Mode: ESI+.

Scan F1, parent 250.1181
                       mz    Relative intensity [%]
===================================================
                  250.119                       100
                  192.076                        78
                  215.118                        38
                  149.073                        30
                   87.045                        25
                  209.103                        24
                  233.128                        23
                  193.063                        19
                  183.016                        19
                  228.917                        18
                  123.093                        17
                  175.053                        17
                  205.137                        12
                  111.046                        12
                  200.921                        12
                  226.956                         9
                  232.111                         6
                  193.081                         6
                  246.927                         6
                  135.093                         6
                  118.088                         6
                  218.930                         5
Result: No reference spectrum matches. No confident formula. Fragments with one fitting formula: 87.045 C4H7O2+. Eluted at 0.7 min.

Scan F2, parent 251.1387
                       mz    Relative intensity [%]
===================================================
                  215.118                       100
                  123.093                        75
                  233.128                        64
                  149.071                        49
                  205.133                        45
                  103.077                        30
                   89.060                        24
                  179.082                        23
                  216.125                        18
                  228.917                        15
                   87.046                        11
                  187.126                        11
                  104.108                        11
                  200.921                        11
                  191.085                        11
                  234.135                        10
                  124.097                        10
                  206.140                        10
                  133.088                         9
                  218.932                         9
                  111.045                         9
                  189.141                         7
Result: Tentative composition C13H19N2O3+. Another ion of the same compound would help confirm this. Eluted at 1.6 min.
Peak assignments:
  111.045 = C6H7O2+ (C7H12N2O lost)
  149.071 = C8H9N2O+ (C5H10O2 lost)
  179.082 = C9H11N2O2+ (C4H8O lost)
  205.133 = C12H17N2O+ (CH2O2 lost)
  215.118 = C13H15N2O+ (2 H2O lost)
  233.128 = C13H17N2O2+ (H2O lost)

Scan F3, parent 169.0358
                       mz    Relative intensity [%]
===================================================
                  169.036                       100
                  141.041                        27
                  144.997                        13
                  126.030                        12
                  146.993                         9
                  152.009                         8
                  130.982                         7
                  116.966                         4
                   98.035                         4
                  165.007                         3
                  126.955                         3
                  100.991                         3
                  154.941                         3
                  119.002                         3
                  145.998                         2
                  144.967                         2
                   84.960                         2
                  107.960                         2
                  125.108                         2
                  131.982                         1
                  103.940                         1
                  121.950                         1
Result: Tentatively Uric acid, O=c1[nH]c(=O)c2[nH]c(O)nc2[nH]1 or a related isomer (C5H4N4O3, [M+H]+). Eluted at 0.4 min.
Structure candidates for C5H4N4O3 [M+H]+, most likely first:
  Uric acid, O=c1[nH]c(=O)c2[nH]c(O)nc2[nH]1: 0.47
  2,4-dihydro-1H-pyrazolo[4,3-d]pyrimidine-3,5,7-trione, O=c1[nH]c(=O)c2[nH][nH]c(=O)c2[nH]1: 0.03
  not listed: 0.50
Peak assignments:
  98.035 = C3H4N3O+ (C2HNO2 lost)
  126.030 = C4H4N3O2+ (HNCO lost)
  141.041 = C4H5N4O2+ (CO lost)
  169.036 = C5H5N4O3+ precursor

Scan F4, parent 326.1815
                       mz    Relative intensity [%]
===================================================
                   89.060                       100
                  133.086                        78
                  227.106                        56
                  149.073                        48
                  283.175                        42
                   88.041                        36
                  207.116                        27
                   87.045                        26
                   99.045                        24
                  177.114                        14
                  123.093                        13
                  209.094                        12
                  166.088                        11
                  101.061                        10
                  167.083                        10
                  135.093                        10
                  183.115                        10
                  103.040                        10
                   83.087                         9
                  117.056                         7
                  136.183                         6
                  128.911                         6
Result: The ion is C13H28NO8+. A better scan would help confirm this. Eluted at 1.8 min.

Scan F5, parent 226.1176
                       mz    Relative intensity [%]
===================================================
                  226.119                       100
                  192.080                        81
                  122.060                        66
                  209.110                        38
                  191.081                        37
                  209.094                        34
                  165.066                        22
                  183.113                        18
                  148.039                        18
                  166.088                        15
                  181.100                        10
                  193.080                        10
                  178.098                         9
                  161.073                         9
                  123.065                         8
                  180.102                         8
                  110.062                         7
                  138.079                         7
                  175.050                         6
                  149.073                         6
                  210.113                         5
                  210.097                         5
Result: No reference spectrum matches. No confident formula. Mass differences fit H2O + NH3 to 191.081, HNCO to 183.113. Eluted at 0.4 min.

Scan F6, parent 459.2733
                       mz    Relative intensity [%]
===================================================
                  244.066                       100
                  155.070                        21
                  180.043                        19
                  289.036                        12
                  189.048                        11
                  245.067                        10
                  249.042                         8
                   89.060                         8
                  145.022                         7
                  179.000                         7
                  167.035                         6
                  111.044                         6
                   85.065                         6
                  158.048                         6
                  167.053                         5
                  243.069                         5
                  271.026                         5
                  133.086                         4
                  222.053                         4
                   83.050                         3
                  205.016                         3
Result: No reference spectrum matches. No confident formula. Fragments with one fitting formula: 89.060 C4H9O2+, 85.065 C5H9O+. Eluted at 4.0 min.

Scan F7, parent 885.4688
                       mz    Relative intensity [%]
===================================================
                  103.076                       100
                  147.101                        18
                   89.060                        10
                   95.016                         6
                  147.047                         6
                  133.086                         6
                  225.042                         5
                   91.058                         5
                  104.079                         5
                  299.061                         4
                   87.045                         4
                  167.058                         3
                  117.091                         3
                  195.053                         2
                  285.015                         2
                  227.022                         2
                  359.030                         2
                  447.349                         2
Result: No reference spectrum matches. No confident formula. Fragments with one fitting formula: 103.076 C5H11O2+, 89.060 C4H9O2+. Eluted at 10.6 min.

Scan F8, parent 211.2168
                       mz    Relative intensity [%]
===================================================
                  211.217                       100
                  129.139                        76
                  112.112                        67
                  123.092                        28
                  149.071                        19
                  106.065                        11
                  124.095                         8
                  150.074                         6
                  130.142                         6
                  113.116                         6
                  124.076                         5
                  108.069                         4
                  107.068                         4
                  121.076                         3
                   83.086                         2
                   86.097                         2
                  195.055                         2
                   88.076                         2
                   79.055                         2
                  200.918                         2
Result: Likely formula C13H26N2 ([M+H]+, ion C13H27N2+). Eluted at 2.2 min.
Peak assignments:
  112.112 = C7H14N+ (C6H13N lost)
  129.139 = C7H17N2+ (C6H10 lost)
  211.217 = C13H27N2+ precursor

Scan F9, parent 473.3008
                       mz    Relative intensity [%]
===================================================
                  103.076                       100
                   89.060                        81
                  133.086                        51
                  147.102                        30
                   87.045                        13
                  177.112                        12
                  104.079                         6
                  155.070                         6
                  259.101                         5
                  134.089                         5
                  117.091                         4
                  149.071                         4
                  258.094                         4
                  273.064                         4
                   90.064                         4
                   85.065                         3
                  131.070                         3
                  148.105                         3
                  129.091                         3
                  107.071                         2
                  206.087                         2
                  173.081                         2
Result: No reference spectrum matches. No confident formula. Fragments with one fitting formula: 103.076 C5H11O2+, 89.060 C4H9O2+, 87.045 C4H7O2+. Eluted at 4.3 min.

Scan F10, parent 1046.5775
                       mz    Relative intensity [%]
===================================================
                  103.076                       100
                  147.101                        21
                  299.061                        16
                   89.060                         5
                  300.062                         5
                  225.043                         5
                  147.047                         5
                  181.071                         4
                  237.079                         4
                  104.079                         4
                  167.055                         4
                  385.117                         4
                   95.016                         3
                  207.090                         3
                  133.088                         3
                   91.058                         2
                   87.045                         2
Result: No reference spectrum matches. No confident formula. Fragments with one fitting formula: 103.076 C5H11O2+, 89.060 C4H9O2+. Eluted at 8.8 min.

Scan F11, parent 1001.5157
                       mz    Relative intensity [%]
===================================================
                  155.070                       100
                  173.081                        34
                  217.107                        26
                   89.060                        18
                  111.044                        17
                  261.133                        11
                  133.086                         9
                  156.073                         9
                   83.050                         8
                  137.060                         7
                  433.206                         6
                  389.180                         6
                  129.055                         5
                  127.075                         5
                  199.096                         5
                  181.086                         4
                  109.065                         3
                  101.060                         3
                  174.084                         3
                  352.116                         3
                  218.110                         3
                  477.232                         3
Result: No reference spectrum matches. No confident formula. Fragments with one fitting formula: 89.060 C4H9O2+, 83.050 C5H7O+. Eluted at 5.0 min.

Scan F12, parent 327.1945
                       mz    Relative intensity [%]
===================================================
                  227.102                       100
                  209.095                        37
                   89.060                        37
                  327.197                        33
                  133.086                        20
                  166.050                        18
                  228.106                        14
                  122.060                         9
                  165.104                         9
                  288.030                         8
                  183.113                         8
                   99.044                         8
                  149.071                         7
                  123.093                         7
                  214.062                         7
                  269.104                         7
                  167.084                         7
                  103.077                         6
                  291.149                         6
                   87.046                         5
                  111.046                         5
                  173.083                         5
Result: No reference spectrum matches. No confident formula. Fragments with one fitting formula: 99.044 C5H7O2+, 89.060 C4H9O2+. Eluted at 1.9 min.

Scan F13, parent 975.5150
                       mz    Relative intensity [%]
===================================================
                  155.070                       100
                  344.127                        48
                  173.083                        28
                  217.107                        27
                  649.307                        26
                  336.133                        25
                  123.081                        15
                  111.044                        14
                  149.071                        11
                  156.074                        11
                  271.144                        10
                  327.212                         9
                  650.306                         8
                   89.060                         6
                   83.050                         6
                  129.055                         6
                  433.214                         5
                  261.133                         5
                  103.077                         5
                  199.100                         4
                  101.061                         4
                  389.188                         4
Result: Tentative composition C44H80NO22+. The selected precursor is its M+1 isotope peak. Eluted at 5.3 min.

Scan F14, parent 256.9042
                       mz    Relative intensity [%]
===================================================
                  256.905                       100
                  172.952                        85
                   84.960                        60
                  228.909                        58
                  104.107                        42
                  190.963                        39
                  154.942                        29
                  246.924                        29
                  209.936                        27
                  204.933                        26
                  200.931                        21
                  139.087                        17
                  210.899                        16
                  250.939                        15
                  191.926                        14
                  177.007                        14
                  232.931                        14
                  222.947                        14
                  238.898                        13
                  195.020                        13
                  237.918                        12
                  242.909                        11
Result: Reads as inorganic or metal-containing ion. Eluted at 0.4 min.

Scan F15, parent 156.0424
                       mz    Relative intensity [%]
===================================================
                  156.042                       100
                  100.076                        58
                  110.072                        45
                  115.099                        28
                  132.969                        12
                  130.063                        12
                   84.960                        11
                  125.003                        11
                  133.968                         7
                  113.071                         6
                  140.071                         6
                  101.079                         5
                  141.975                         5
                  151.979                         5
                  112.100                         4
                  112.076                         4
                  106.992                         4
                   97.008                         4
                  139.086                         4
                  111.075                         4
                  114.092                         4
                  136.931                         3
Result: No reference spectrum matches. No confident formula. Eluted at 0.3 min.

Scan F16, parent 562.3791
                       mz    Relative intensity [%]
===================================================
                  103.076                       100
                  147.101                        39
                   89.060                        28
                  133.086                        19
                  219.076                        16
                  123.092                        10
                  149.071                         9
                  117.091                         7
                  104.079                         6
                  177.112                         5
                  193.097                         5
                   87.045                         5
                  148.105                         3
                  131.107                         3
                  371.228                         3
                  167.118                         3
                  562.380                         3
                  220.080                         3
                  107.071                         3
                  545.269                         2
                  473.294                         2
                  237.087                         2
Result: Tentative composition C25H56NO12+. Eluted at 3.6 min.
Peak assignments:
  87.045 = C4H7O2+
  89.060 = C4H9O2+
  103.076 = C5H11O2+
  117.091 = C6H13O2+
  147.101 = C7H15O3+
  177.112 = C8H17O4+
  562.380 = C25H56NO12+ precursor

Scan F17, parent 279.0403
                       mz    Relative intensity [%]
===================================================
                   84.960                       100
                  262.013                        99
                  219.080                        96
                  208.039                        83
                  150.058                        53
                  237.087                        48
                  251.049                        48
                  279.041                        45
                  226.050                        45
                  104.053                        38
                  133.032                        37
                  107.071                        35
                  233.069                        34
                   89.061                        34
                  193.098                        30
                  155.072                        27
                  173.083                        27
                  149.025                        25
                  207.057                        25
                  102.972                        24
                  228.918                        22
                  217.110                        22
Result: Probably not a sample metabolite as such: calcium adduct ion, CaC9H14NO5Na+. Eluted at 0.6 min.

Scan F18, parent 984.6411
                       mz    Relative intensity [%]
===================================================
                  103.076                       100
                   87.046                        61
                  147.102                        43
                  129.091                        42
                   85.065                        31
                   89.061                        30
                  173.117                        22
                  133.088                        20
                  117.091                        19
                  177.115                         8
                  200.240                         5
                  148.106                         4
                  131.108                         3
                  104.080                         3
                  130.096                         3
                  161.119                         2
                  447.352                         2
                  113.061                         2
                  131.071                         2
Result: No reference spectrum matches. No confident formula. Fragments with one fitting formula: 103.076 C5H11O2+, 85.065 C5H9O+. Eluted at 4.3 min.

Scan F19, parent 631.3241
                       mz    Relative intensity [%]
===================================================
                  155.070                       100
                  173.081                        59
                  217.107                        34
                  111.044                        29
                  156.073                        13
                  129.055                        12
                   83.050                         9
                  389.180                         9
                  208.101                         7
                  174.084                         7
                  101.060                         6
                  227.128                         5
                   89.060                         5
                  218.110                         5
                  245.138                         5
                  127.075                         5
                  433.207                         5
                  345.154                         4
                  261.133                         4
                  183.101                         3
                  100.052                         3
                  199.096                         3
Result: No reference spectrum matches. No confident formula. Fragments with one fitting formula: 101.060 C5H9O2+, 83.050 C5H7O+. Eluted at 5.4 min.

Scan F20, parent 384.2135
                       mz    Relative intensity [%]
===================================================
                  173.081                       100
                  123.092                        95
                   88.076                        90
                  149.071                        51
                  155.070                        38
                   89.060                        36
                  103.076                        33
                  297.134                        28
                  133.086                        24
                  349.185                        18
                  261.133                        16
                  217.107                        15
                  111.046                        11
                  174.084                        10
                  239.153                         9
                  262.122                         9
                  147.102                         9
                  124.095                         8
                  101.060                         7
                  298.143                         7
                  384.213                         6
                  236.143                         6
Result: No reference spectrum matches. Candidate ion formulas, none certain: C18H30N3O6+, score 0.31. Fragments with one fitting formula: 123.092 C7H11N2+, 101.060 C5H9O2+, 89.060 C4H9O2+, 88.076 C4H10NO+. Eluted at 2.6 min.

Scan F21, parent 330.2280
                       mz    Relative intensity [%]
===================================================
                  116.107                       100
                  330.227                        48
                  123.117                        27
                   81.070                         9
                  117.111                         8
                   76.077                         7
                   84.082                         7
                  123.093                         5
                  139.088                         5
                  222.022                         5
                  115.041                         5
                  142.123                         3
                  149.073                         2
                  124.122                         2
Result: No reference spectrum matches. Candidate ion formulas, none certain: C17H32NO5+, score 0.50. Fragments with one fitting formula: 123.117 C9H15+, 81.070 C6H9+. Eluted at 2.2 min.

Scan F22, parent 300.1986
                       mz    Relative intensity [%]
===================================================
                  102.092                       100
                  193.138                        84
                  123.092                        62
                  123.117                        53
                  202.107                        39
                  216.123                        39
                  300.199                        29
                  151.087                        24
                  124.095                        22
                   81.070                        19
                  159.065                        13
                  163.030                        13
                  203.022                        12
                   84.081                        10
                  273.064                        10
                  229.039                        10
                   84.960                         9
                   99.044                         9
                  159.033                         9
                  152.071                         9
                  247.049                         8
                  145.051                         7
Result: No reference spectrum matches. No confident formula. Fragments with one fitting formula: 123.117 C9H15+, 102.092 C5H12NO+, 99.044 C5H7O2+, 84.081 C5H10N+, 81.070 C6H9+. Eluted at 2.3 min.

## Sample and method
Organism: Homo sapiens
Instrument: Q Exactive
Study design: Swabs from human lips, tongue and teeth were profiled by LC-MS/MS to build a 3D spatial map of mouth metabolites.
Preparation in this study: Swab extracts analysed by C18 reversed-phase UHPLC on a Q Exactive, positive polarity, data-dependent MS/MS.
Method: C18 RP-UHPLC, Q Exactive, positive mode
Material: mouth swab
Data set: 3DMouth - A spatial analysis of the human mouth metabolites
